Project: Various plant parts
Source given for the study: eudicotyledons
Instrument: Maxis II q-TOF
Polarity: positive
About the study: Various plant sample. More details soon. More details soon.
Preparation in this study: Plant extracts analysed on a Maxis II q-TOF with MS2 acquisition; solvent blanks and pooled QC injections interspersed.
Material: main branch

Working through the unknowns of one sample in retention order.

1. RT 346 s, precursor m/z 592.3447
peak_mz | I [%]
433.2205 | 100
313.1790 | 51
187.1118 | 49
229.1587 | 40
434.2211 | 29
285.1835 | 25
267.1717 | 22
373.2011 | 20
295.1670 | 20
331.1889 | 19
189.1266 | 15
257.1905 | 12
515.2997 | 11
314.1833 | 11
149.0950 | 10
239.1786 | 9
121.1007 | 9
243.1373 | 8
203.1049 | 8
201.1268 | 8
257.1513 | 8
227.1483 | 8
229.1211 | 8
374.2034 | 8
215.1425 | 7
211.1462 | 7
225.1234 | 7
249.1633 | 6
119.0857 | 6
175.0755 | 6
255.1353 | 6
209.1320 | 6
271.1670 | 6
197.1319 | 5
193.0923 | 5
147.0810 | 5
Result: Tentative composition C32H50NO9+. This ion alone may not settle the call.
Peak assignments: 515.2997 C30H43O7+ loss of C2H7NO2; 433.2205 C24H33O7+; 373.2011 C22H29O5+; 331.1889 C20H27O4+; 313.1790 C20H25O3+; 295.1670 C20H23O2+; 285.1835 C19H25O2+; 271.1670 C18H23O2+; 267.1717 C19H23O+; 257.1905 C18H25O+; 257.1513 C17H21O2+; 255.1353 C17H19O2+; 249.1633 C19H21+; 243.1373 C16H19O2+; 239.1786 C18H23+; 229.1587 C16H21O+; 229.1211 C15H17O2+; 215.1425 C15H19O+; 211.1462 C16H19+; 209.1320 C16H17+; 203.1049 C13H15O2+; 201.1268 C14H17O+; 197.1319 C15H17+; 189.1266 C13H17O+; 187.1118 C13H15O+; 175.0755 C11H11O2+; 149.0950 C10H13O+; 147.0810 C10H11O+; 121.1007 C9H13+; 119.0857 C9H11+

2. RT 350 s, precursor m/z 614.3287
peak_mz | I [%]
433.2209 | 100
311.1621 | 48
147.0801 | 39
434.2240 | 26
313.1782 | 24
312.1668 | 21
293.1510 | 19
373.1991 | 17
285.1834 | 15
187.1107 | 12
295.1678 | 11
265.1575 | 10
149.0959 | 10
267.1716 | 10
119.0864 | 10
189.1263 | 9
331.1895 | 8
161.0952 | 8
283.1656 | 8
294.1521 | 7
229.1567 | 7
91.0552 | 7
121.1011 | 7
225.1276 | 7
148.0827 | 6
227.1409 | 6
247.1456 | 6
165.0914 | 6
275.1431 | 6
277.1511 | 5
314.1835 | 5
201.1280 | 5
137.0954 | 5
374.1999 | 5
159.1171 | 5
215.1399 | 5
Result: Candidate ion formulas, none certain: C27H53NO12P+ 0.16.

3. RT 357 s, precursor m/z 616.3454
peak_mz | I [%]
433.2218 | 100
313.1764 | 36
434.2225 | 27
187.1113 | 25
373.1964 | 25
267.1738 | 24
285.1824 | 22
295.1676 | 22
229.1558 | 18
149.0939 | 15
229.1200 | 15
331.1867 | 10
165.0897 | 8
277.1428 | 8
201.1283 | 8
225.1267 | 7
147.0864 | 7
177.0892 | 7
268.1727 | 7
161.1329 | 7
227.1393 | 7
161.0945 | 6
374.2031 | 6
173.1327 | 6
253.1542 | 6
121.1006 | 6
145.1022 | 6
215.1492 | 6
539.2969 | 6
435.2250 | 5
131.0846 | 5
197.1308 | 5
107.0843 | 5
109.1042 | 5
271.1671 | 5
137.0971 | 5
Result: Candidate ion formulas, none certain: C27H55NO12P+ 0.23.

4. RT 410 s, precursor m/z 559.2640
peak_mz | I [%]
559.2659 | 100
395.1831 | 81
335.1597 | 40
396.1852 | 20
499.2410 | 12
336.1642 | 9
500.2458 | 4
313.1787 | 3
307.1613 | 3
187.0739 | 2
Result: Ion C32H40NaO7+, likely [M+Na]+ of C32H40O7; structure open. This ion alone may not settle the call.
Peak assignments: 559.2659 C32H40NaO7+ precursor; 499.2410 C30H36NaO5+ loss of C2H4O2

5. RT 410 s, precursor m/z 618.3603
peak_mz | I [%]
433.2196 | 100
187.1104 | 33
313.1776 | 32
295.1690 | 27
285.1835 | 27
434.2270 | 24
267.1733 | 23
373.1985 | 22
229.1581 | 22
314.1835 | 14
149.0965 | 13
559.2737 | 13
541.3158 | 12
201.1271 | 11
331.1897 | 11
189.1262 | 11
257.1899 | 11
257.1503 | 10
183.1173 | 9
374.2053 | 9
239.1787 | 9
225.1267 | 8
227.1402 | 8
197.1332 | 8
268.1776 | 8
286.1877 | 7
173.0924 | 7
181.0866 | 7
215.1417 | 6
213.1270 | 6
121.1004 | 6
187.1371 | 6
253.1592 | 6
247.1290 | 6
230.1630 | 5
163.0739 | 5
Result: Candidate ion formulas, none certain: C27H57NO12P+ 0.12; C34H52NO9+ 0.11.

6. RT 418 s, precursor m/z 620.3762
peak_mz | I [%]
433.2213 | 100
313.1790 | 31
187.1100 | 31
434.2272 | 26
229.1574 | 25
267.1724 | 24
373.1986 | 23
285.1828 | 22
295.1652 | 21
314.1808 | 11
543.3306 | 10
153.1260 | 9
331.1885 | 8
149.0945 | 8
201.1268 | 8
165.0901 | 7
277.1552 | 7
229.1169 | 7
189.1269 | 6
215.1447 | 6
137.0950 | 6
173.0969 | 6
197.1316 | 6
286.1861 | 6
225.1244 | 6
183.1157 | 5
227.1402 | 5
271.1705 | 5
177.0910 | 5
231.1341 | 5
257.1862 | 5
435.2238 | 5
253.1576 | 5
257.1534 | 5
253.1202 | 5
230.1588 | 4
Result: Candidate ion formulas, none certain: C34H54NO9+ 0.14.

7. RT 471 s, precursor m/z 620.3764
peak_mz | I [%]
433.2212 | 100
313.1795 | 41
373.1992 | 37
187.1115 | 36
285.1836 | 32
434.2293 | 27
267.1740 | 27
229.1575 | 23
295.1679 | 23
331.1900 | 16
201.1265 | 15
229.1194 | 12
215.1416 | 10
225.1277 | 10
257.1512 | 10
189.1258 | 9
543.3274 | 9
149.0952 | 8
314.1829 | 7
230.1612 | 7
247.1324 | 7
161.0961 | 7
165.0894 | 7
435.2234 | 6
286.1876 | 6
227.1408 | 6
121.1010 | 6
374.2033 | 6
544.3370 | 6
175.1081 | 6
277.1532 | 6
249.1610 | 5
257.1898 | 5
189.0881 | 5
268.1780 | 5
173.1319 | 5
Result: Candidate ion formulas, none certain: C34H54NO9+ 0.12.

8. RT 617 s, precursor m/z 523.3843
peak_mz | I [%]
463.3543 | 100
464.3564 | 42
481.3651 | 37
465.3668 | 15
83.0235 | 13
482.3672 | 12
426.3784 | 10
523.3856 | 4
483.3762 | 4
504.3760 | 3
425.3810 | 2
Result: By mass alone: 83.0235 C3H3N2O+. Candidate ion formulas, none certain: C28H51N4O5+ 0.26; C26H56N2O6P+ 0.10.

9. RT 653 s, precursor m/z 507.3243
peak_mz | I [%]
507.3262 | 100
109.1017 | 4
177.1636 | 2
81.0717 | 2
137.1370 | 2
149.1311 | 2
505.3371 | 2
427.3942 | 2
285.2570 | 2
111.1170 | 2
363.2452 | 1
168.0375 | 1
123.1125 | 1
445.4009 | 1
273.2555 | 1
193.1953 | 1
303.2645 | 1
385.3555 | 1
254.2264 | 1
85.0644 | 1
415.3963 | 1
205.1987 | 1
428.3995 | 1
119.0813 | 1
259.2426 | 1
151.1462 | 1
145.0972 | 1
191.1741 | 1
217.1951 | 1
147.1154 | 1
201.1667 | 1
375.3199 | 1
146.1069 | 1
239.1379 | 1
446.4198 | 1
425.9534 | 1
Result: By mass alone: 111.1170 C8H15+, 109.1017 C8H13+.

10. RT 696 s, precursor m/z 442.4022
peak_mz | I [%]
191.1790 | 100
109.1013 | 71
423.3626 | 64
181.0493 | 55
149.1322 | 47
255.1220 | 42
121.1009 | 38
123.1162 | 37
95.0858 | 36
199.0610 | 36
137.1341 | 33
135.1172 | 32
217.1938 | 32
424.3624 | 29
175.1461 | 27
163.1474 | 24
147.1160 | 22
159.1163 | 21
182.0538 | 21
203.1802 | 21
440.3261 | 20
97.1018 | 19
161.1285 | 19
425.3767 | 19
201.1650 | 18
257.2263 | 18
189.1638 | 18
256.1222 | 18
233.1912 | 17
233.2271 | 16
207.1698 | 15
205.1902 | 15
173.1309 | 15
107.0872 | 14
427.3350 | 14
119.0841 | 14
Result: Tentative composition C30H52NO+.
Peak assignments: 425.3767 C30H49O+ loss of NH3; 257.2263 C19H29+; 233.2271 C17H29+; 233.1912 C16H25O+; 217.1938 C16H25+; 203.1802 C15H23+; 201.1650 C15H21+; 191.1790 C14H23+; 189.1638 C14H21+; 175.1461 C13H19+; 173.1309 C13H17+; 163.1474 C12H19+; 159.1163 C12H15+; 149.1322 C11H17+; 147.1160 C11H15+; 135.1172 C10H15+; 123.1162 C9H15+; 121.1009 C9H13+; 119.0841 C9H11+; 109.1013 C8H13+; 107.0872 C8H11+; 97.1018 C7H13+; 95.0858 C7H11+

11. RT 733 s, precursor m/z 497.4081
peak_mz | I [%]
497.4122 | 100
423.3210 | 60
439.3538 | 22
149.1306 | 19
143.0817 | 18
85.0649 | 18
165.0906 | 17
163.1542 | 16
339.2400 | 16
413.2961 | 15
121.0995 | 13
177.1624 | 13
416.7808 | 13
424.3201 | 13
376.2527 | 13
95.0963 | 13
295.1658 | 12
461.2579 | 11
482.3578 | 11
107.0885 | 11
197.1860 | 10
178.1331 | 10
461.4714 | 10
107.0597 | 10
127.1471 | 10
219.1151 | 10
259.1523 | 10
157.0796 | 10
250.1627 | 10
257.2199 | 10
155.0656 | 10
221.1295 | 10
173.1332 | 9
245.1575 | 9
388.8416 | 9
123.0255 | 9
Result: By mass alone: 163.1542 C6H19N4O+, 127.1471 C9H19+. Candidate ion formulas, none certain: C32H53N2O2+ 0.21.

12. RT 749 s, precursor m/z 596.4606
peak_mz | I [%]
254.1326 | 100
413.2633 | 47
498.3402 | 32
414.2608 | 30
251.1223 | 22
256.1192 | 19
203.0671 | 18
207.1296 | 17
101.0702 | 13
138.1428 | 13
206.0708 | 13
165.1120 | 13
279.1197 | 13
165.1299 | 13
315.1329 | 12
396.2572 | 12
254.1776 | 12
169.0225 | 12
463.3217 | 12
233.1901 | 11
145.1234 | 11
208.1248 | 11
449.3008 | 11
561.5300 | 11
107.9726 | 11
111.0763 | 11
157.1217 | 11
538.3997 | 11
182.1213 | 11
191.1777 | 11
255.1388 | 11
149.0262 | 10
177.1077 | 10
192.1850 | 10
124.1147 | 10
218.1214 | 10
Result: By mass alone: 169.0225 C6H5N2O4+, 101.0702 C4H9N2O+.

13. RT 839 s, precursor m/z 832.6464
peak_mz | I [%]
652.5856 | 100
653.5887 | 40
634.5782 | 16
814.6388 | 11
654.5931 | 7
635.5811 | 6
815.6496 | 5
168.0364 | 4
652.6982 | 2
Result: Ion C46H90NO11+, likely [M+H]+ of C46H89NO11; structure open. Likely class: Sphingolipids.
Peak assignments: 814.6388 C46H88NO10+ loss of H2O; 652.5856 C40H78NO5+; 634.5782 C40H76NO4+

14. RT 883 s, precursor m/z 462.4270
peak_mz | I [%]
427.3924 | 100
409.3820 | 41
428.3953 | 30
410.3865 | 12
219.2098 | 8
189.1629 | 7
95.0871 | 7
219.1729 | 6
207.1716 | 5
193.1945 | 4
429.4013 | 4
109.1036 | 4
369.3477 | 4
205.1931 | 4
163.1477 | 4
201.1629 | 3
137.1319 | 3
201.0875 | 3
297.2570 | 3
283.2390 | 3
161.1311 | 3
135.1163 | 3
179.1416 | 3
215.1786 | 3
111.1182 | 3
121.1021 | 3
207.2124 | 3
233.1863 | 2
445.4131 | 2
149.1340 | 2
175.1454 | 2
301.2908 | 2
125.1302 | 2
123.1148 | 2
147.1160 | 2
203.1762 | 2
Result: Precursor loses H2O + NH3 to 427.3924. By mass alone: 95.0871 C7H11+. Candidate ion formulas, none certain: C30H56NO2+ 0.32.

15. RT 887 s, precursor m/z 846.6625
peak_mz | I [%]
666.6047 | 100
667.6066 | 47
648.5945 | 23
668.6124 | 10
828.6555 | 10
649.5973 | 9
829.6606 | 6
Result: Tentative composition C47H92NO11+.
Peak assignments: 828.6555 C47H90NO10+ loss of H2O; 666.6047 C41H80NO5+; 648.5945 C41H78NO4+

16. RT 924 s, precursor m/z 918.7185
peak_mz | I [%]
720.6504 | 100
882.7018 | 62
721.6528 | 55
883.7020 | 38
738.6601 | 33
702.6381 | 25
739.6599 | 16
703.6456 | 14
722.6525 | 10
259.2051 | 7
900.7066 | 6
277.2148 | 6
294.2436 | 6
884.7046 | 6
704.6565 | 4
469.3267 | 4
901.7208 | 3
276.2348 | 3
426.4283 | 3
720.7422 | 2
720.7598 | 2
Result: Precursor loses 2 H2O to 882.7018, C6H12O6 to 738.6601.
